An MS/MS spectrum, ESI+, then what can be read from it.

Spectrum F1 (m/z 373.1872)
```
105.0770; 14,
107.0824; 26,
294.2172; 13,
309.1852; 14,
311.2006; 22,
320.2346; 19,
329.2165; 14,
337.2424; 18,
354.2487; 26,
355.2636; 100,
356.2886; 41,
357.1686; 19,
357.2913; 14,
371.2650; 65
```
Best ion formula, uncertain: C18H29O8+. The call may need more than this one scan. Much of the strong signal is not assigned to this ion. RT = 1068 s

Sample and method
Acquired on: micrOTOF-Q II
Preparation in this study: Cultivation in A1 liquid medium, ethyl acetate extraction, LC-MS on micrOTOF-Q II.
This injection: medium: A1 liquid medium; material: culture extract; extract: ethyl acetate; run type: medium control
Study: Dataset Creation from GNPS Molcular Networking - LOTE03
Keywords: Marine, Bacteria
